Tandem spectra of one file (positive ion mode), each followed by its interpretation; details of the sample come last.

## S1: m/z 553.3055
473.3407|100 C24H50NaO7+ / 149.0585|96 C9H9O2+ / 193.0864|34 C11H13O3+ / 475.3454|24 / 150.0621|22 / 341.1014|21 / 105.0364|15 C4H9OS+ / 474.3498|14 / 177.1123|13 C8H17O4+ / 149.0816|13 C6H13O4+ / 95.0500|12 C6H7O+ / 183.0962|11 / 221.1378|10 C10H21O5+ / 163.1134|10 / 252.1044|9 / 219.2110|9 C16H27+ / 363.2470|9 / 161.0930|8 / 271.1621|8 / 192.1022|8 / 551.3682|8 / 179.1823|8 / 194.0943|8 / 272.2173|8 / 233.1658|7 / 108.0853|7 / 257.1367|7 / 161.1146|7 / 245.1433|7 / 321.2505|7 / 351.2524|7 / 318.2154|6 / 127.1137|6 / 215.1206|6 / 245.1893|6 C17H25O+ / 342.0959|6
Annotation: [M+Na]+ of C24H50O10S; a weak lead is CCCCCCCCCCCCOCCOCCOCCOCCOCCOCCOS(=O)(=O)O or something close to it. Class: Organic sulfuric acids and derivatives. This scan alone may not settle the call. tR 6.0 min.
Candidates for C24H50O10S [M+Na]+, with the chance of each: CCCCCCCCCCCCOCCOCCOCCOCCOCCOCCOS(=O)(=O)O, p=0.57; not listed, p=0.43

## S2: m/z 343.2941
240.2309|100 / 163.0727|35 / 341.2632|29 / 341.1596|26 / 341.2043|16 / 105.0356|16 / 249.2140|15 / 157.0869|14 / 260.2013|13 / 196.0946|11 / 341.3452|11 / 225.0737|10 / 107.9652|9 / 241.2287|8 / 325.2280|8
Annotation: Ion formula probably C19H39N2O3+. Much of the strong signal is not assigned to this ion. tR 8.7 min.

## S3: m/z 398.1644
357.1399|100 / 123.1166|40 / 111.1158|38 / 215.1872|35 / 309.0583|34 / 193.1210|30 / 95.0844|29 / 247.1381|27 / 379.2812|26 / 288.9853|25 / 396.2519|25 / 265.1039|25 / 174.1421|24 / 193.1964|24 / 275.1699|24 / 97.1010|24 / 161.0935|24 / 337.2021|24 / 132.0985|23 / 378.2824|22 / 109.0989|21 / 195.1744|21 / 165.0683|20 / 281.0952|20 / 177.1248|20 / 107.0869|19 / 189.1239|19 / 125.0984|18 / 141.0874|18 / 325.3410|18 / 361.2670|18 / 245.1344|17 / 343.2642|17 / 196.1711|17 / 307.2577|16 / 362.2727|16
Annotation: Small ions: 123.1166 C9H15+, 111.1158 C8H15+, 97.1010 C7H13+. tR 3.9 min.

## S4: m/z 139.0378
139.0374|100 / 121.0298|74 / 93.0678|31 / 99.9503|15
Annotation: Ion formula probably C7H7O3+. This scan alone may not settle the call. tR 3.5 min.

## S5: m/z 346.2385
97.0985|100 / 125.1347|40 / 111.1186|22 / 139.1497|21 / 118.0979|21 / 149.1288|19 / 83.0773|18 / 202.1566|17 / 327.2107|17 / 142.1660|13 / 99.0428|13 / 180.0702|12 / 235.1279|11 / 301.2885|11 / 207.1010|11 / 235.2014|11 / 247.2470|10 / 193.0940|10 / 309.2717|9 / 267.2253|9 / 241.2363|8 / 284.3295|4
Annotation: Ion formula probably C18H36NO3S+. This scan alone may not settle the call. Much of the strong signal is not assigned to this ion. tR 5.9 min.

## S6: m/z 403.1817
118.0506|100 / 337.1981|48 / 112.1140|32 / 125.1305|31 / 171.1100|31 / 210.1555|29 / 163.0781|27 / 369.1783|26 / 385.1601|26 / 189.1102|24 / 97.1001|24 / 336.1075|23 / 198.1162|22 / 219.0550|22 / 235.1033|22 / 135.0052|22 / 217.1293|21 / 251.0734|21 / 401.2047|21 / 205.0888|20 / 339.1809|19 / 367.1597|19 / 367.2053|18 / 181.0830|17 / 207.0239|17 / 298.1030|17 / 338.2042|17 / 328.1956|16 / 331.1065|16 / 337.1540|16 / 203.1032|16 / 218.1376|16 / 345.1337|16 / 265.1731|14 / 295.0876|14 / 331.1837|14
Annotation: Precursor loses HCl to 367.2053, 2 H2O to 367.1597. Small ions: 97.1001 C7H13+. tR 3.7 min.

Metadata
Organism or sample type: Homo sapiens
Instrument: maXis
Preparation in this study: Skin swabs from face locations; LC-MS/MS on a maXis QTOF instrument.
Time: day 1, 0 hours after first use
Material: facial skin swab
Treatment: Colgate facial cleanser
Study: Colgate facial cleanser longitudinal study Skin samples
